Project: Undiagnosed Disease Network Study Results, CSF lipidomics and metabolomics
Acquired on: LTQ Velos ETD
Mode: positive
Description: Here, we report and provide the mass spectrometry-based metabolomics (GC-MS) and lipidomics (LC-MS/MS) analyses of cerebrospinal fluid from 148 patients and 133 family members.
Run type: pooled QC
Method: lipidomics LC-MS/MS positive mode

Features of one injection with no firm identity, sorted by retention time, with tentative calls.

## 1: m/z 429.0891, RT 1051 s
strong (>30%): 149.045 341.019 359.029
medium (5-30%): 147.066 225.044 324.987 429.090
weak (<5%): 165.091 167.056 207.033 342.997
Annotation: Likely siloxane background ion. Confidence 0.95.

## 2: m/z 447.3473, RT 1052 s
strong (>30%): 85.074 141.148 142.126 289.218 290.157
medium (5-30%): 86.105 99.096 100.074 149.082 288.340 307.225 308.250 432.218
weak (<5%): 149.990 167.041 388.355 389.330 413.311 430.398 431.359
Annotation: Best ion formula, uncertain: C28H47O4+. Much of the strong signal is not assigned to this ion.

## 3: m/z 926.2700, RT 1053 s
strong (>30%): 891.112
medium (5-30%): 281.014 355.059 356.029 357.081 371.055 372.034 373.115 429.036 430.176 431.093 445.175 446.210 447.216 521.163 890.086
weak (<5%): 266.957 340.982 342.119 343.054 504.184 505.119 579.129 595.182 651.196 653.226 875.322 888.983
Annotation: Likely siloxane background ion. This scan alone may not settle the call. Confidence 0.93.

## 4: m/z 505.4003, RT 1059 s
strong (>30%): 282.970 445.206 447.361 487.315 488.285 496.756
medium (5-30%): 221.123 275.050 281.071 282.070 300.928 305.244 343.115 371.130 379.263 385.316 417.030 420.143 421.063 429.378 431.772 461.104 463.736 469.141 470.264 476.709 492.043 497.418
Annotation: Best ion formula, uncertain: C30H53N2O4+. This scan alone may not settle the call. Much of the strong signal is not assigned to this ion.

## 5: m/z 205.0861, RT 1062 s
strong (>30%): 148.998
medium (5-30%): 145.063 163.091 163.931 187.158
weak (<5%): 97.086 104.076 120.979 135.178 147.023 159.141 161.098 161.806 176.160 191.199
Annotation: Best ion formula, uncertain: C12H13O3+. This scan alone may not settle the call. Much of the strong signal is not assigned to this ion.

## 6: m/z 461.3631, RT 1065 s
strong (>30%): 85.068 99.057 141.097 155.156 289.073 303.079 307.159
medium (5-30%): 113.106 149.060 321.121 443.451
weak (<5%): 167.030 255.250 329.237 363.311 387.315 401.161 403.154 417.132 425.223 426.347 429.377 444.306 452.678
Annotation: Best ion formula, uncertain: C29H49O4+. This scan alone may not settle the call. Much of the strong signal is not assigned to this ion.

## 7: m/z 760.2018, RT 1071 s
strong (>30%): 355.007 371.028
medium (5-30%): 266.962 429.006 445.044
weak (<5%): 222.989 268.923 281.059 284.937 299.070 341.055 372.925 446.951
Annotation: Likely siloxane background ion. This scan alone may not settle the call. Confidence 0.93.

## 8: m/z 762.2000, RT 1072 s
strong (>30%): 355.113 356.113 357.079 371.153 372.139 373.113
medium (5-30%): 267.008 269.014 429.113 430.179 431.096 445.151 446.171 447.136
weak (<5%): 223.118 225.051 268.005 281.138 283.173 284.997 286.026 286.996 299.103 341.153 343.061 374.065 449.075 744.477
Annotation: Likely siloxane background ion. This scan alone may not settle the call. Confidence 0.93.

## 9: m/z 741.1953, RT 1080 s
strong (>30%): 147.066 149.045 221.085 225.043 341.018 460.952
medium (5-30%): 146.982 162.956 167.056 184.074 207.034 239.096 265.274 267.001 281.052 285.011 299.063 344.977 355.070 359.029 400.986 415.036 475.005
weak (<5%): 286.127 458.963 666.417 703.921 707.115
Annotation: Small ions: 149.045 C5H9O5+, 147.066 C6H11O4+. No confident formula. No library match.

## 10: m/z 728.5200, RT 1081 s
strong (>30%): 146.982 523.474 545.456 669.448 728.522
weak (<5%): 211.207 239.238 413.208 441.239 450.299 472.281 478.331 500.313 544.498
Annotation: Ion C38H76NNaO8P+, likely [M+Na]+ of C38H76NO8P; structure open. Confidence 0.90.
Fragment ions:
  146.982: C2H5NaO4P+
  441.239: C21H39NaO6P+
  523.474: C33H63O4+
  669.448: C35H67NaO8P+ (loss of C3H9N)
  728.522: C38H76NNaO8P+ precursor

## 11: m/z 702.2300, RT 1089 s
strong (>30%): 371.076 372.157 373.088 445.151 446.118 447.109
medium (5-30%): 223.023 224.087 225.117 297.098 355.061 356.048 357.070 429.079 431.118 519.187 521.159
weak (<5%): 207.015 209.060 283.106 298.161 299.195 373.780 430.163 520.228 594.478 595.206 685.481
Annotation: Likely siloxane background ion. This scan alone may not settle the call. Confidence 0.93.

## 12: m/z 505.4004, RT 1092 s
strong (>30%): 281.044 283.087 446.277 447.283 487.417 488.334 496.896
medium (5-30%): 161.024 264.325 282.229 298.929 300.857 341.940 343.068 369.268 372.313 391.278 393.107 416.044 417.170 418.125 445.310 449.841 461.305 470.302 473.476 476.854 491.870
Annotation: Best ion formula, uncertain: C30H53N2O4+. This scan alone may not settle the call. Much of the strong signal is not assigned to this ion.

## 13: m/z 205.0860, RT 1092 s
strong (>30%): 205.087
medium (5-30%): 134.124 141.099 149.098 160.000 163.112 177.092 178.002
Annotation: Best ion formula, uncertain: C12H13O3+. This scan alone may not settle the call.

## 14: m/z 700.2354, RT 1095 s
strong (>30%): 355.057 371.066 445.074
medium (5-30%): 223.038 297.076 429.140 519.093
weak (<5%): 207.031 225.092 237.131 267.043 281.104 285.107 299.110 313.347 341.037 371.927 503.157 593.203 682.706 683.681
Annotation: Likely siloxane background ion. This scan alone may not settle the call. Confidence 0.93.

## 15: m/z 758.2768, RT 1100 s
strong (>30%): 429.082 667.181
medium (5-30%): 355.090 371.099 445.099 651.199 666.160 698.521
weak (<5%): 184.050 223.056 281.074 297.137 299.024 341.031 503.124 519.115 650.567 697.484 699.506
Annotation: Likely siloxane background ion. This scan alone may not settle the call. Confidence 0.93.
